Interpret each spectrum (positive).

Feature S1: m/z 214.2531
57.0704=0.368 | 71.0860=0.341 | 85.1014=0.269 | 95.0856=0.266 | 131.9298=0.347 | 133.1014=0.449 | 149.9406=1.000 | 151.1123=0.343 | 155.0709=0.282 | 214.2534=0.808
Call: Best ion formula, uncertain: C14H32N+. Retention time: 302 s.

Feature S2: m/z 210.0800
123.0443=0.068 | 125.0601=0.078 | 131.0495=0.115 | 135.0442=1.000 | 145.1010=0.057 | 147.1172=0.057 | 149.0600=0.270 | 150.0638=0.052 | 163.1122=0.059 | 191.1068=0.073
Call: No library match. Formula: undetermined. By mass alone: 163.1122 C11H15O+, 147.1172 C11H15+, 145.1010 C11H13+. Retention time: 316 s.

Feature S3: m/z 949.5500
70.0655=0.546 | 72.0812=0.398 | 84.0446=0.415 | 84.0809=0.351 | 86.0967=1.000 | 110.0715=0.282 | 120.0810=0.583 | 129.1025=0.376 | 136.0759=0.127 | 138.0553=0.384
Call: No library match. Formula: undetermined. By mass alone: 138.0553 C7H8NO2+, 129.1025 C6H13N2O+, 120.0810 C8H10N+, 86.0967 C5H12N+, 84.0809 C5H10N+, 84.0446 C4H6NO+, 72.0812 C4H10N+, 70.0655 C4H8N+. Possible markers: 120.0810 (phenylalanine immonium), 86.0967 (leucine or isoleucine immonium), 84.0809 (lysine or pipecolate immonium). Retention time: 285 s.

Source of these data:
Sample origin: Homo sapiens
Acquired on: Q Exactive
Study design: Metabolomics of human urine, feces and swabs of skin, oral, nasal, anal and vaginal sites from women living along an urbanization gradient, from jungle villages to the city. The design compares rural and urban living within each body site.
Method: C18 positive ESI, Q Exactive
Clinical group: healthy
Material: urine
Extract: methanol
Title: Amerindians UrbanizationGradient
Accession: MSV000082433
